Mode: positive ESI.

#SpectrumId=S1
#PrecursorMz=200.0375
79.051|2; 85.011|4 (C4H5S+ (C4H5NO3 lost)); 86.005|8 (C3H4NS+ (C5H6O3 lost)); 105.069|4 (C8H9+ (HNO3S lost)); 110.058|3; 112.021|59 (C5H6NS+ (C3H4O3 lost));
113.024|7; 126.037|7 (C6H8NS+ (C2H2O3 lost)); 128.016|6 (C5H6NOS+ (C3H4O2 lost)); 129.017|2; 134.061|2; 144.023|2;
154.033|100 (C7H8NOS+ (CH2O2 lost)); 154.953|2; 156.026|3; 158.027|16 (C6H8NO2S+ (C2H2O lost)); 159.032|3; 200.037|2 (C8H10NO3S+ precursor)
Call: Ion C8H10NO3S+, likely [M+H]+ of C8H9NO3S; structure open. A better scan would help confirm this. (p = 0.90). It comes off at 2.5 min.

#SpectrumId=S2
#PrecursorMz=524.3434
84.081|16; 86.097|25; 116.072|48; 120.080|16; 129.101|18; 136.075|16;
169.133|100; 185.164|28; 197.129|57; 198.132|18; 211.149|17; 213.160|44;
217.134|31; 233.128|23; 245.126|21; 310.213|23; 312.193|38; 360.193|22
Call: By mass alone: 86.097 C5H12N+, 84.081 C5H10N+. Possible markers: 86.097 (leucine or isoleucine immonium), 84.081 (lysine or pipecolate immonium). No confident formula. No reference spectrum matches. It comes off at 2.7 min.

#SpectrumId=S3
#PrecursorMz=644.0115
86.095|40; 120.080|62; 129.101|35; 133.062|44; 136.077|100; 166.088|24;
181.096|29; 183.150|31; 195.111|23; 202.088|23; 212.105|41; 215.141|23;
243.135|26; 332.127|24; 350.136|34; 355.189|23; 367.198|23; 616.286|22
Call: No confident formula. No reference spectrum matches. It comes off at 2.6 min.

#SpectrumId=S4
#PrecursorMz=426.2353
84.043|30; 84.080|59 (C5H10N+); 86.096|34 (C5H12N+); 116.070|32 (C5H10NO2+); 127.086|100 (C6H11N2O+); 129.102|50 (C6H13N2O+);
143.081|19 (C6H11N2O2+); 155.081|92 (C7H11N2O2+); 169.135|21; 173.092|33 (C7H13N2O3+); 183.149|23 (C10H19N2O+); 197.126|19 (C8H15N5O+•);
213.126|32 (C15H17O+); 214.124|19; 226.154|26 (C11H20N3O2+); 254.152|24 (C17H20NO+ (C2H12N4O5 lost)); 260.121|22; 311.170|18 (C14H23N4O4+ (C5H9NO2 lost))
Call: Tentatively CC(C)C(NC(=O)C1CCCN1C(=O)CN)C(=O)NCC(=O)N1CCCC1C(=O)O or a related isomer (C19H31N5O6, [M+H]+). Class: Polypeptides. A better scan would help confirm this. (p = 0.67). It comes off at 2.3 min.
Ranked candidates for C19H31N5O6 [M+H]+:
- CC(C)C(NC(=O)C1CCCN1C(=O)CN)C(=O)NCC(=O)N1CCCC1C(=O)O: 0.67
- not listed: 0.33

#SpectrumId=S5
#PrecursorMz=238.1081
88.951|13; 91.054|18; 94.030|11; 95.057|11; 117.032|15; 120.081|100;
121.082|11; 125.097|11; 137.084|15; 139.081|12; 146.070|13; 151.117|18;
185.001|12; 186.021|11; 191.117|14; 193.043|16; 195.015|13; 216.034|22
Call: Ion formula probably C12H16NO4+. It comes off at 2.8 min.

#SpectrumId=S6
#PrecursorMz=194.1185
84.958|12; 97.969|10; 106.025|13; 107.048|41; 107.071|11; 108.053|13;
116.005|11; 120.050|14; 122.097|32 (C8H12N+ (C3H4O2 lost)); 123.011|11; 135.043|100 (C8H7O2+ (C3H9N lost)); 136.095|11;
145.055|10; 148.075|84 (C9H10NO+ (C2H6O lost)); 149.084|15 (C9H11NO+•); 177.996|10; 186.936|12; 194.118|20 (C11H16NO2+ precursor)
Call: Ion formula probably C11H16NO2+. (p = 0.66). It comes off at 2.9 min.

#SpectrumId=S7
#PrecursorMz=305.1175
76.019|4; 84.079|8; 86.094|4; 86.991|14; 91.047|3; 100.021|20 (C4H6NS+);
104.999|9; 116.066|5; 121.065|3; 121.082|6; 122.062|4; 146.027|100 (C5H8NO2S+ (C7H13NO3 lost));
148.019|4; 148.082|4; 155.117|9 (C8H15N2O+ (C4H6O4S lost)); 160.034|4; 196.998|3; 245.132|8
Call: Ion formula probably C12H21N2O5S+. (p = 0.53). It comes off at 2.8 min.

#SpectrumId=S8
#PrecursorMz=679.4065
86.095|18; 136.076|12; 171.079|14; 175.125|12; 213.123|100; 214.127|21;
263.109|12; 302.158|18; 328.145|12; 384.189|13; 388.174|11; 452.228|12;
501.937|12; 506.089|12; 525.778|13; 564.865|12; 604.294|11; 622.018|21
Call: By mass alone: 136.076 C8H10NO+, 86.095 C5H12N+. Possible markers: 86.095 (leucine or isoleucine immonium). No confident formula. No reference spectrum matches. It comes off at 2.9 min.

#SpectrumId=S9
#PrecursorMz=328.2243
84.079|13; 86.097|13 (C5H12N+); 116.070|27 (C5H10NO2+); 120.080|8 (C8H10N+); 124.061|8 (C3H10NO4+); 128.070|11 (C6H10NO2+);
128.109|9; 136.077|17; 164.104|7; 169.133|100 (C9H17N2O+ (C7H13NO3 lost)); 170.059|8 (C11H8NO+ (C5H22N2O3 lost)); 170.137|10;
175.121|7; 183.149|41 (C10H19N2O+ (C6H11NO3 lost)); 185.163|18; 197.130|12; 198.091|8; 231.166|14
Call: Ion C16H30N3O4+, likely [M+H]+ of C16H29N3O4; structure open. A better scan would help confirm this. (p = 0.92). It comes off at 2.5 min.
Ranked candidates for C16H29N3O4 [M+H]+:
- Diprotin B, CC(C)CC(NC(=O)C1CCCN1C(=O)C(N)C(C)C)C(=O)O: 0.45
- CCC(C)C(NC(=O)C1CCCN1C(=O)C(N)C(C)C)C(=O)O: 0.28
- not listed: 0.27

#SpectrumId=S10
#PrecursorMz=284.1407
105.072|5; 113.962|6; 120.080|7 (C8H10N+ (C8H8N2O2 lost)); 125.072|6; 130.065|100 (C9H8N+ (C7H10N2O2 lost)); 131.070|12;
138.057|5; 141.024|6; 159.034|5; 169.071|6; 175.009|5; 177.040|14;
190.120|6; 195.052|7; 210.988|5; 217.095|5; 261.066|5; 279.113|7
Call: Tentatively cyclo(L-Trp-L-Pro), O=C1NC(Cc2c[nH]c3ccccc23)C(=O)N2CCCC12 or a related isomer (C16H17N3O2, [M+H]+). A better scan would help confirm this. (p = 0.54). It comes off at 2.8 min.
Ranked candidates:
- cyclo(L-Trp-L-Pro), O=C1NC(Cc2c[nH]c3ccccc23)C(=O)N2CCCC12 as [M+H]+: 0.54
- N-(4-hydroxyphenyl)-2-(1H-indol-3-yl)acetamide, O=C(Cc1c[nH]c2ccccc12)Nc1ccc(O)cc1 as [M+NH4]+: 0.09
- CC=C1NC(=O)C(Cc2c[nH]c3ccccc23)N(C)C1=O as [M+H]+: 0.03
- not listed: 0.34

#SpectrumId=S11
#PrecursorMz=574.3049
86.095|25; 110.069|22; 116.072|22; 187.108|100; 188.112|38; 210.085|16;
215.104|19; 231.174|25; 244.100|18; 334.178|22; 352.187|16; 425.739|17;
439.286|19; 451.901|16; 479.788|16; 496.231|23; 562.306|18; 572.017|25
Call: No confident formula. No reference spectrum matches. It comes off at 3.0 min.

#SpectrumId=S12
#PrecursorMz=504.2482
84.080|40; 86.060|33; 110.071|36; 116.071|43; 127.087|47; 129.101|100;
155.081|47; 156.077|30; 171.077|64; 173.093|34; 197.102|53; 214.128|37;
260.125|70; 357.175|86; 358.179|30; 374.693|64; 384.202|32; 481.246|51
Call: By mass alone: 155.081 C7H11N2O2+, 127.087 C6H11N2O+, 116.071 C5H10NO2+, 110.071 C5H8N3+, 86.060 C4H8NO+. Possible markers: 110.071 (histidine immonium). No confident formula. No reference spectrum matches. It comes off at 2.2 min.

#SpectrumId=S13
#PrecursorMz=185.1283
84.043|7; 86.097|100 (C5H12N+ (C4H5NO2 lost)); 87.100|7; 91.052|11; 98.058|7; 100.932|12;
112.112|45 (C7H14N+ (C2H3NO2 lost)); 113.035|14 (C4H5N2O2+ (C5H12 lost)); 114.090|7 (C6H12NO+ (C3H5NO lost)); 115.054|9; 118.944|7; 128.059|20;
132.946|6; 135.946|7; 140.106|11 (C8H14NO+ (CH3NO lost)); 140.143|7; 141.960|6; 177.119|8
Call: Ion C9H17N2O2+, likely [M+H]+ of C9H16N2O2; structure open. (p = 0.71). It comes off at 2.5 min.
Ranked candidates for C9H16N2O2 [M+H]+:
- 3-methyl-6-(2-methylpropyl)piperazine-2,5-dione, CC(C)CC1NC(=O)C(C)NC1=O: 0.14
- 3-[(2S)-Butan-2-yl]-6-methylpiperazine-2,5-dione, CCC(C)C1NC(=O)C(C)NC1=O: 0.08
- not listed: 0.78

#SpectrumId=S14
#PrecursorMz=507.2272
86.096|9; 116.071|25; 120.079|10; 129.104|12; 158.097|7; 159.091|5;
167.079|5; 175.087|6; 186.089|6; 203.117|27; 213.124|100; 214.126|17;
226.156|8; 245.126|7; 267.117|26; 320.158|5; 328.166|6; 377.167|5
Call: Ion formula probably C24H35N4O6S+. It comes off at 2.6 min.

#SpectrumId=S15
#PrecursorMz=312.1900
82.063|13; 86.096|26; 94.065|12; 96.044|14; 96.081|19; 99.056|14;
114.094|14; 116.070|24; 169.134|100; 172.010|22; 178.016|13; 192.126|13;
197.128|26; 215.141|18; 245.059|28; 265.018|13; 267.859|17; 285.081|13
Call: By mass alone: 116.070 C5H10NO2+, 96.081 C6H10N+, 96.044 C5H6NO+, 94.065 C6H8N+, 86.096 C5H12N+. Possible markers: 86.096 (leucine or isoleucine immonium). No confident formula. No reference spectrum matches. It comes off at 2.1 min.

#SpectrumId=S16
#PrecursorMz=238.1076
96.043|5 (C5H6NO+ (C7H10O3 lost)); 103.056|11; 105.069|34 (C8H9+ (C4H7NO4 lost)); 119.074|8; 122.058|9; 130.065|16 (C9H8N+ (C3H8O4 lost));
132.081|100 (C9H10N+ (C3H6O4 lost)); 135.084|5; 144.132|5; 160.074|5; 165.898|5; 170.910|6;
180.917|9; 192.098|12; 193.103|7; 195.020|6; 203.119|5; 230.954|5
Call: Ion C12H16NO4+, likely [M+H]+ of C12H15NO4; structure open. Class: Carboxylic acids and derivatives. (p = 0.82). It comes off at 2.2 min.

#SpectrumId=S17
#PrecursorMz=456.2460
84.079|17; 86.060|47 (C4H8NO+); 86.096|33 (C5H12N+); 102.053|14; 110.071|25 (C5H8N3+); 116.070|69 (C5H10NO2+);
117.073|10; 120.079|11; 127.086|18 (C6H11N2O+); 129.102|23 (C6H13N2O+); 143.081|38 (C6H11N2O2+); 143.117|13 (C7H15N2O+);
155.081|10 (C7H11N2O2+); 156.078|14; 171.076|48 (C7H11N2O3+); 173.092|100 (C7H13N2O3+); 286.139|72 (C12H20N3O5+ (C8H14N2O2 lost)); 287.142|16
Call: Ion C20H34N5O7+, likely [M+H]+ of C20H33N5O7; structure open. Class: Carboxylic acids and derivatives. (p = 0.89). It comes off at 2.3 min.

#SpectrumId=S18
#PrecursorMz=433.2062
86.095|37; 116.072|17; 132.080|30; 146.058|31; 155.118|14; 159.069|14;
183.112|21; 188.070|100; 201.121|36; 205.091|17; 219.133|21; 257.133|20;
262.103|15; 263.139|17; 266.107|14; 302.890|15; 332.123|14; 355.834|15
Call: By mass alone: 155.118 C8H15N2O+, 132.080 C9H10N+. No confident formula. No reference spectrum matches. It comes off at 2.8 min.

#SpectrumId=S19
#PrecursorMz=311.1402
84.044|18 (C4H6NO+); 91.052|14; 94.069|17; 107.050|23 (C7H7O+); 116.071|16 (C5H10NO2+ (C13H9NO lost)); 119.046|16;
120.080|80 (C8H10N+ (C10H9NO3 lost)); 130.064|26 (C9H8N+ (C9H11NO3 lost)); 136.076|100 (C8H10NO+ (C10H9NO2 lost)); 144.081|13 (C10H10N+ (C8H9NO3 lost)); 164.072|12; 177.046|12;
205.094|16; 217.133|12; 235.144|17; 238.123|14 (C16H16NO+ (C2H3NO2 lost)); 246.928|13; 309.167|16
Call: Ion C18H19N2O3+, likely [M+H]+ of C18H18N2O3; structure open. A better scan would help confirm this. (p = 0.73). It comes off at 2.8 min.
Ranked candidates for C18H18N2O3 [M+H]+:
- cyclo(L-Tyr-Phe), O=C1NC(Cc2ccc(O)cc2)C(=O)NC1Cc1ccccc1: 0.16
- not listed: 0.84

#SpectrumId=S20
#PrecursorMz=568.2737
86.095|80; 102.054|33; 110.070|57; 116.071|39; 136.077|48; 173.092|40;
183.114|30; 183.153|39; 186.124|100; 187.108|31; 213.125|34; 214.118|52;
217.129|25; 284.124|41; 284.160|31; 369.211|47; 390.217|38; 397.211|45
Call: By mass alone: 173.092 C7H13N2O3+, 116.071 C5H10NO2+. No confident formula. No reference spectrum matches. It comes off at 2.6 min.

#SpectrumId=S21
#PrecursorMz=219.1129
85.040|6 (C3H5N2O+ (C9H10O lost)); 91.051|5; 93.069|5; 103.054|15 (C8H7+ (C4H8N2O2 lost)); 106.070|3; 113.035|6 (C4H5N2O2+ (C8H10 lost));
118.070|3; 119.060|6 (C7H7N2+ (C5H8O2 lost)); 120.081|100 (C8H10N+ (C4H5NO2 lost)); 121.084|10; 123.058|3; 128.059|11;
131.062|4; 146.096|12 (C10H12N+ (C2H3NO2 lost)); 162.043|3; 163.092|4; 174.087|5; 194.005|3
Call: Ion C12H15N2O2+, likely [M+H]+ of C12H14N2O2; structure open. A better scan would help confirm this. (p = 0.92). It comes off at 2.5 min.
Ranked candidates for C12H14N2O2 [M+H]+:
- Cyclo(L-Phe-Ala), CC1NC(=O)C(Cc2ccccc2)NC1=O: 0.23
- not listed: 0.77

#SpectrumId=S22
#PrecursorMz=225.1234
80.049|3; 84.080|21 (C5H10N+ (C6H7NO3 lost)); 106.065|3; 130.084|2; 134.096|100 (C9H12N+ (C2H5NO3 lost)); 135.099|9;
161.106|26 (C10H13N2+ (CH2O2 + H2O lost)); 197.128|2
Call: Ion formula probably C11H17N2O3+. (p = 0.63). It comes off at 2.3 min.

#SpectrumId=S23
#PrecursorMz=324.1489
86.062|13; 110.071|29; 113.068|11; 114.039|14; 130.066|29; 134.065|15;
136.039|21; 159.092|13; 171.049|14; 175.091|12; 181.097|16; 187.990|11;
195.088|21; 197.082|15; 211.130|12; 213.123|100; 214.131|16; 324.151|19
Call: By mass alone: 159.092 C10H11N2+. No confident formula. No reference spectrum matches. It comes off at 2.2 min.

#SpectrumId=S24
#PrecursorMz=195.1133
82.070|5; 84.079|4; 98.059|66 (C5H8NO+ (C5H7NO lost)); 105.079|4; 107.049|88 (C7H7O+ (C3H8N2O lost)); 121.078|6;
123.053|4; 133.080|5; 134.085|5; 135.044|100 (C8H7O2+ (C2H8N2 lost)); 136.047|5; 137.068|4;
139.091|4; 148.879|4; 149.072|7; 154.068|4; 167.084|5; 195.112|14 (C10H15N2O2+ precursor)
Call: Composition C10H15N2O2+; not identified further. A better scan would help confirm this. (p = 0.92). It comes off at 2.2 min.

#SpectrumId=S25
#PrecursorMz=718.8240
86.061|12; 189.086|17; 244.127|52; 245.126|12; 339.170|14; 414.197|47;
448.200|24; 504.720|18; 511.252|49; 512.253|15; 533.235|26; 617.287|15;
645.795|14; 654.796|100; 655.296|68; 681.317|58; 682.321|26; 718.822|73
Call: By mass alone: 86.061 C4H8NO+. No confident formula. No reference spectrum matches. It comes off at 2.2 min.

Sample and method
Organism: Clostridium cadaveris
Acquired on: maXis
Method: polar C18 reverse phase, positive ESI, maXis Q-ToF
Time: 72 h anaerobic incubation
Strain: Clostridium cadaveris CC88A
Extract: methanol
Material: bacterial culture
Medium: fecal culture medium with bile salts
Study: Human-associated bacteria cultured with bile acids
